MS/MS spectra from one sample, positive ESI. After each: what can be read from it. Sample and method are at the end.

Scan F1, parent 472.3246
over 70%: [472.323 [C21H42N7O5+ (precursor)]]
10 to 30%: [86.097 [C5H12N+] 175.118 271.175 [C10H21N7O2+•]]
up to 10%: [310.200 [C13H24N7O2+] 185.128 [C9H17N2O2+] 157.133 152.056 70.066 [C4H8N+] 455.296 132.102 [C6H14NO2+] 156.113 [C7H14N3O+] 217.118 330.227 [C13H28N7O3+] 102.092 [C5H12NO+] 158.092 [C6H12N3O2+] 72.081 [C4H10N+] 200.847 379.136 384.342 227.174 167.070 [C9H11O3+] 246.145 [C10H20N3O4+] 304.690]
Result: Best ion formula, uncertain: C21H42N7O5+. Elutes at 1.9 min.
Chance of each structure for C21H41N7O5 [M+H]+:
- CCC(C)C(N)C(=O)NC(C(=O)NC(C)C(=O)NC(CCCN=C(N)N)C(=O)O)C(C)CC 0.09
- CCC(C)C(NC(=O)C(N)CC(C)C)C(=O)NC(C)C(=O)NC(CCCN=C(N)N)C(=O)O 0.07
- CCC(C)C(NC(=O)C(C)NC(=O)C(N)CC(C)C)C(=O)NC(CCCNC(=N)N)C(=O)O (in silico) 0.04
- something else 0.80

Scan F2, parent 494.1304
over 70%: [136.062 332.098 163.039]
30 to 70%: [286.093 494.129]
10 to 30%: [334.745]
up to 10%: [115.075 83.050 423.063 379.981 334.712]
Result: Fragments with one fitting formula: 83.050 C5H7O+. Formula: undetermined. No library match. Elutes at 2.0 min.

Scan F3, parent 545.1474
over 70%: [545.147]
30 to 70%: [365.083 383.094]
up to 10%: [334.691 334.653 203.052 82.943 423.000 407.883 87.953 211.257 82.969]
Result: Best ion formula, uncertain: C21H30NaO15+. Another ion of the same compound would help confirm this. Elutes at 3.5 min.

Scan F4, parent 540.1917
over 70%: [343.102]
30 to 70%: [181.049 [C9H9O4+] 127.039 [C6H7O3+]]
10 to 30%: [325.091 109.028 [C6H5O2+]]
up to 10%: [99.044 [C5H7O2+] 199.059 145.050 [C6H9O4+]]
Result: C21H34NO15+; most likely C21H30O15 as [M+NH4]+. No structure assigned. Likely class: Tannins. Elutes at 3.5 min.
Chance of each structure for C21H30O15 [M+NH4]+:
- COc1cc(C(=O)OCC2OC(OC3(CO)OC(CO)C(O)C3O)C(O)C(O)C2O)cc(OC)c1O 0.30
- COc1cc(C(=O)OCC2OC(CO)(OC3OC(CO)C(O)C(O)C3O)C(O)C2O)cc(OC)c1O (in silico) 0.08
- something else 0.62

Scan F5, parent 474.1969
over 70%: [319.102 139.039 [C7H7O3+]]
30 to 70%: [157.049 [C7H9O4+] 301.091 [C13H17O8+]]
10 to 30%: [127.039 [C6H7O3+] 83.050 [C5H7O+] 283.081 85.029 [C4H5O2+] 145.049 [C6H9O4+] 111.044 [C6H7O2+]]
up to 10%: [97.029 [C5H5O2+] 255.086 [C12H15O6+] 177.054 [C10H9O3+] 121.028 [C7H5O2+] 109.029 [C6H5O2+] 319.064 121.065 [C8H9O+] 231.137 167.070 103.039 [C4H7O3+]]
Result: C21H32NO11+; most likely C21H28O11 as [M+NH4]+. No structure assigned. Elutes at 3.6 min.

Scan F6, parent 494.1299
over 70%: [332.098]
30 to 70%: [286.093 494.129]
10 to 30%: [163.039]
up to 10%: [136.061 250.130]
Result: Ranked ion formulas (unconfirmed): C22H24NO12+ (88% of fragment height). Assuming C22H24NO12+: assigned ions: 332.098 C13H18NO9+, 286.093 C12H16NO7+, 163.039 C9H7O3+. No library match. Elutes at 3.6 min.

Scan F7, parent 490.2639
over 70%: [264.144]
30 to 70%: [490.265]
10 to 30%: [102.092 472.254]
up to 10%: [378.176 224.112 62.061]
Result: Neutral losses: H2O to 472.254. Fragments with one fitting formula: 102.092 C5H12NO+. Formula: undetermined. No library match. Elutes at 3.8 min.

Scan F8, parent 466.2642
over 70%: [143.106 [C8H15O2+] 269.174]
30 to 70%: [251.164 [C15H23O3+] 233.153]
10 to 30%: [215.143 287.185 [C15H27O5+] 125.096 [C8H13O+] 137.096 [C9H13O+] 466.265 [C21H40NO10+ (precursor)] 115.075 [C6H11O2+] 145.101 [C11H13+] 173.096 [C12H13O+]]
up to 10%: [93.070 [C7H9+] 163.111 [C11H15O+] 431.229 [C21H35O9+ (loss of H2O + NH3)] 205.158 [C14H21O+] 145.049 [C6H9O4+] 85.029 [C4H5O2+] 107.086 [C8H11+]]
Result: [M+NH4]+ of C21H36O10; a weak lead is Atractyloside A, CC(C)(OC1OC(CO)C(O)C(O)C1O)C1CCC(O)(CO)C2CC(=O)C(C)(O)C2C1 or something close to it. Elutes at 3.9 min.
Chance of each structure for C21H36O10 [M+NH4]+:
- Atractyloside A, CC(C)(OC1OC(CO)C(O)C(O)C1O)C1CCC(O)(CO)C2CC(=O)C(C)(O)C2C1 0.50
- something else 0.50

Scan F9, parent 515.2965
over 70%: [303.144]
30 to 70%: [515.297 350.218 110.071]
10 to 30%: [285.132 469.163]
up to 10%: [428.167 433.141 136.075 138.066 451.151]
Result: C26H39N6O5+; most likely C26H38N6O5 as [M+H]+. No structure assigned. Elutes at 3.9 min.

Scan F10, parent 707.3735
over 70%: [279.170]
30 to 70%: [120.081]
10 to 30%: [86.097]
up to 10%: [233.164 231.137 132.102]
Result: Fragments with one fitting formula: 120.081 C8H10N+, 86.097 C5H12N+. Formula: undetermined. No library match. Elutes at 3.9 min.

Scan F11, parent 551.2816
over 70%: [120.081 [C8H10N+]]
30 to 70%: [402.175 [C16H26N4O8+•] 533.271 551.278 [C25H39N6O8+ (precursor)] 329.181 205.097 255.108 [C9H19O8+] 420.185 215.139 [C10H19N2O3+] 273.118 386.201 319.140]
10 to 30%: [272.160 [C12H22N3O4+] 233.149 159.076 [C6H11N2O3+] 216.098 [C8H14N3O4+] 392.192 [C15H28N4O8+•] 291.144 [C13H23O7+] 74.061 [C3H8NO+] 262.118 515.263 [C25H35N6O6+ (loss of 2 H2O)] 177.101 [C8H11N5+•] 86.097 [C5H12N+] 290.171 [C12H24N3O5+] 261.123 231.113 [C13H15N2O2+] 374.184 [C18H24N5O4+] 176.107 [C11H14NO+] 132.102 [C6H14NO2+]]
up to 10%: [357.156 274.118 375.164 [C13H23N6O7+] 487.268 [C24H35N6O5+ (loss of CH2O2 + H2O)] 170.092 [C7H12N3O2+] 198.085 243.112]
Result: Best ion formula, uncertain: C25H39N6O8+. Elutes at 3.9 min.

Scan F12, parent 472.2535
over 70%: [229.122 [C15H17O2+] 247.133 [C15H19O3+]]
30 to 70%: [147.043 189.090 246.146]
10 to 30%: [329.216 86.097 255.099 441.001 454.212 224.272 138.997]
Result: Best ion formula, uncertain: C23H38NO9+. Elutes at 4.0 min.

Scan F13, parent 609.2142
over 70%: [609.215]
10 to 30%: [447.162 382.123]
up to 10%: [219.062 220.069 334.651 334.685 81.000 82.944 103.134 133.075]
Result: Ion formula C27H38NaO14+; adduct and structure open. This scan alone may not settle the call. Elutes at 4.0 min.

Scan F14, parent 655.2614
over 70%: [344.105 [C22H16O4+•] 343.102]
30 to 70%: [181.049 [C9H9O4+] 127.039 [C6H7O3+] 182.053]
10 to 30%: [109.029 [C6H5O2+] 337.085 338.093 326.095 [C22H14O3+•]]
up to 10%: [128.042 325.091 115.076 [C6H11O2+] 99.044 [C5H7O2+] 199.059]
Result: Best ion formula, uncertain: C31H43O15+. Another ion of the same compound would help confirm this. Elutes at 4.2 min.

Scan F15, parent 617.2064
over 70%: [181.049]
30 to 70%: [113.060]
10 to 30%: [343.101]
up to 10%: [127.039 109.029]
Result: Fragments with one fitting formula: 113.060 C6H9O2+, 109.029 C6H5O2+. Formula: undetermined. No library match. Elutes at 4.2 min.

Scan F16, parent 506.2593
over 70%: [135.117 [C10H15+] 107.086 [C8H11+]]
30 to 70%: [93.070 [C7H9+] 139.039 [C7H7O3+] 319.102]
10 to 30%: [157.049 [C7H9O4+] 301.091 127.039 [C6H7O3+] 83.050 [C5H7O+] 97.029 [C5H5O2+] 111.044 [C6H7O2+]]
up to 10%: [283.081 145.049 [C6H9O4+] 109.029 [C6H5O2+] 85.029 [C4H5O2+] 255.086 [C12H15O6+] 95.086 [C7H11+] 121.028 [C7H5O2+] 81.070 [C6H9+] 79.055 [C6H7+]]
Result: Best ion formula, uncertain: C23H40NO11+. Elutes at 4.3 min.

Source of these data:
Source: Thymus praecox
Instrument: Orbitrap Fusion
Setting: botanical garden, adult live plants
Material: leaf
Data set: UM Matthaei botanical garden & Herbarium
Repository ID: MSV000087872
